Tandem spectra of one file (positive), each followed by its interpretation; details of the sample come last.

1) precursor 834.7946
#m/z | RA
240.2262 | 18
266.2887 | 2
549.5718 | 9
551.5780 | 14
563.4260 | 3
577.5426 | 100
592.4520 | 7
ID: Ion formula probably C53H104NO5+. A better scan would help confirm this. Observed at 1730 s.

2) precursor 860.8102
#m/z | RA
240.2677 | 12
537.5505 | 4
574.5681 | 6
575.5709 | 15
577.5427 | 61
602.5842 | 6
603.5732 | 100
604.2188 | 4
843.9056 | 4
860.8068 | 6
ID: Ion formula probably C55H106NO5+. Observed at 1731 s.
Annotated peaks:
- 603.5732 C40H75O3+
- 860.8068 precursor

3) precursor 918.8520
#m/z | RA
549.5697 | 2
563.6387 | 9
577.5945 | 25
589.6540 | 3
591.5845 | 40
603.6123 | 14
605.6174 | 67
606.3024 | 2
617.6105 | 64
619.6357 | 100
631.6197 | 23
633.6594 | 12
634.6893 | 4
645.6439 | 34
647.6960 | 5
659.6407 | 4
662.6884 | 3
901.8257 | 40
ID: Ion formula probably C58H112NO6+. Observed at 1732 s.

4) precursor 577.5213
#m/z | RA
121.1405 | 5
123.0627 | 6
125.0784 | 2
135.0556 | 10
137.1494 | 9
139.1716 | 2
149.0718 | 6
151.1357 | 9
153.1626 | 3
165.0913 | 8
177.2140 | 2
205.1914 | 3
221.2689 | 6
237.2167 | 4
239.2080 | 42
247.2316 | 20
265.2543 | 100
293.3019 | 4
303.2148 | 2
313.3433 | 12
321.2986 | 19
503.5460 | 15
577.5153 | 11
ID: Ion formula probably C37H69O4+. Observed at 1732 s.

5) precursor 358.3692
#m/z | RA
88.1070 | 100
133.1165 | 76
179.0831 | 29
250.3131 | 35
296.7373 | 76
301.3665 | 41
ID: Ion formula probably C22H48NO2+. Some main peaks are unassigned, so the spectrum may be mixed. Observed at 1734 s.

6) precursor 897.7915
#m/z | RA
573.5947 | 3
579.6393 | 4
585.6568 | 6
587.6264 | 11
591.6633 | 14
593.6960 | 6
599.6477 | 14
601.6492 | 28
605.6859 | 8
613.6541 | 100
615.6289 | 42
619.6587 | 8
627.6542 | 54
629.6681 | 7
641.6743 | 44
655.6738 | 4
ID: Ion formula probably C56H106NaO6+. This ion alone may not settle the call. Observed at 1734 s.

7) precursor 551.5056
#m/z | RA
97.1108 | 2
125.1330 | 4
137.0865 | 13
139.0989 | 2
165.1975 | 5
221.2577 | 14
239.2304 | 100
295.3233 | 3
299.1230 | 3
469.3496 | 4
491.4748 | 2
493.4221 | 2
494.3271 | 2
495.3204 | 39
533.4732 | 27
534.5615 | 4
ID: Composition C35H67O4+; not identified further. A better scan would help confirm this. Observed at 1735 s.

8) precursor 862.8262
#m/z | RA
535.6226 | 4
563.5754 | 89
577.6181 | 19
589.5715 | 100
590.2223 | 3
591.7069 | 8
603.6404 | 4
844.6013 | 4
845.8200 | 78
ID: Ion formula probably C55H108NO5+. Observed at 1736 s.

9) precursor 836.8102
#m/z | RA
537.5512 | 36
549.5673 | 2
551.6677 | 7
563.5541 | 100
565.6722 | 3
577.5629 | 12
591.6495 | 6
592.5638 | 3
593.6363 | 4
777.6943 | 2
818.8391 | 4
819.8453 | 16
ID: Ion formula probably C53H106NO5+. A better scan would help confirm this. Some main peaks are unassigned, so the spectrum may be mixed. Observed at 1737 s.

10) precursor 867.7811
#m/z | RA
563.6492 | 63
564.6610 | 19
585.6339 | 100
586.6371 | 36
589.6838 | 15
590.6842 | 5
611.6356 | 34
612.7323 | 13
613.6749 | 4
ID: Ion formula probably C55H104NaO5+. This ion alone may not settle the call. Observed at 1737 s.

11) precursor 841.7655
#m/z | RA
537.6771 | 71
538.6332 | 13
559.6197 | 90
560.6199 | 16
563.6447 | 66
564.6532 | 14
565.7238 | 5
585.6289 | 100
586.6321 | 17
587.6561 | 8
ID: Ion formula probably C53H102NaO5+. This ion alone may not settle the call. Observed at 1738 s.

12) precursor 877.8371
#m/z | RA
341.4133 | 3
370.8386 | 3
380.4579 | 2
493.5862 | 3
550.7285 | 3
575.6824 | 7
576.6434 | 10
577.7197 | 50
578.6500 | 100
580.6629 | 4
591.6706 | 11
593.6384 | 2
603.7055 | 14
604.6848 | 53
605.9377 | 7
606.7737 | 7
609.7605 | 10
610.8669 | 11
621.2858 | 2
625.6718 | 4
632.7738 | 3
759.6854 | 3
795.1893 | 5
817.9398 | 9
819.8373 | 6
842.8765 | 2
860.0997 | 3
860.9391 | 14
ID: Ion formula probably C55H109N2O5+. A better scan would help confirm this. Observed at 1739 s.

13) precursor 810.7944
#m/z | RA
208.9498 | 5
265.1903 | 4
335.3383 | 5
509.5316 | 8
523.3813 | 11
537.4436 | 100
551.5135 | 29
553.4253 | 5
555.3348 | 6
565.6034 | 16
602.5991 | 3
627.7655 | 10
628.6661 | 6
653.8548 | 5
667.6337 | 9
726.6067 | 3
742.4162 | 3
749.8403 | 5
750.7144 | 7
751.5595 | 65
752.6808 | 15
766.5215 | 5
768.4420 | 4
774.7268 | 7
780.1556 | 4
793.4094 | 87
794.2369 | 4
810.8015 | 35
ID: Ion formula probably C51H104NO5+. Some main peaks are unassigned, so the spectrum may be mixed. Observed at 1741 s.

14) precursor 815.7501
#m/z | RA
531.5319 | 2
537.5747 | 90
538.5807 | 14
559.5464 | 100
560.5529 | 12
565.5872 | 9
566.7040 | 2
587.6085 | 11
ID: Ion formula probably C51H100NaO5+. This ion alone may not settle the call. Observed at 1742 s.

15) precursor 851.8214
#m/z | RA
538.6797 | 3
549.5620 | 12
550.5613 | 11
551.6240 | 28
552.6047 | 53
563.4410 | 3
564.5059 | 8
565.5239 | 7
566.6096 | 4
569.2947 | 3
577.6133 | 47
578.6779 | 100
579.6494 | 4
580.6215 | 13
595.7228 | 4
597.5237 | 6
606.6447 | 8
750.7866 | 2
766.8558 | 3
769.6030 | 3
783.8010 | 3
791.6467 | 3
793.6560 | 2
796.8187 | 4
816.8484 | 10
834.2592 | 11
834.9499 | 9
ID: Ion formula probably C53H107N2O5+. A better scan would help confirm this. Observed at 1742 s.

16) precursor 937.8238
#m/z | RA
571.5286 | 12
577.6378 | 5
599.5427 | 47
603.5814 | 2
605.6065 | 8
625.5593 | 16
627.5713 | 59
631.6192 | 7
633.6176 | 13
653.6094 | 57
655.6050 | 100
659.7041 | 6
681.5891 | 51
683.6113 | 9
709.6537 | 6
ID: Ion formula probably C59H110NaO6+. Observed at 1744 s.
Annotated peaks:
- 599.5427 C40H71O3+
- 605.6065 C44H77+
- 625.5593 C42H73O3+
- 627.5713 C40H76NaO3+
- 633.6176 C40H82NaO3+
- 653.6094 C41H81O5+
- 709.6537 C48H85O3+

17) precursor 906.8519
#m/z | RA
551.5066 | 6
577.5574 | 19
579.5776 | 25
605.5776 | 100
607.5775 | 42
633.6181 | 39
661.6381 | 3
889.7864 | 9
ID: Ion formula probably C57H112NO6+. Observed at 1746 s.
Annotated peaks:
- 551.5066 C35H67O4+
- 577.5574 C38H73O3+

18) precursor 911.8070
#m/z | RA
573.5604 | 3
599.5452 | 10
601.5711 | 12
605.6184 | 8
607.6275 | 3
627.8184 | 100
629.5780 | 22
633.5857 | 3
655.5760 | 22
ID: Composition C57H108NaO6+; not identified further. A better scan would help confirm this. Some main peaks are unassigned, so the spectrum may be mixed. Observed at 1746 s.

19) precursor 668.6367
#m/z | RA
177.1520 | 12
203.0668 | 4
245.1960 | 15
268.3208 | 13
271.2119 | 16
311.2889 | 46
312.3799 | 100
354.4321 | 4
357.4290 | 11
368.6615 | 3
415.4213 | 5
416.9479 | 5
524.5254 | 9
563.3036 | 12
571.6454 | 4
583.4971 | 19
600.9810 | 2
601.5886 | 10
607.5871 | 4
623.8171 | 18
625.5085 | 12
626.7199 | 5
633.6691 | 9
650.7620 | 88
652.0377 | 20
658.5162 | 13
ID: Ion formula probably C45H82NO2+. A better scan would help confirm this. Observed at 1747 s.

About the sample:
Source: Homo sapiens
MS platform: LTQ Orbitrap Velos
Time: 48 h
Material: cells
Strain: HEK293T
Treatment: viral protein orf9c plasmid
Data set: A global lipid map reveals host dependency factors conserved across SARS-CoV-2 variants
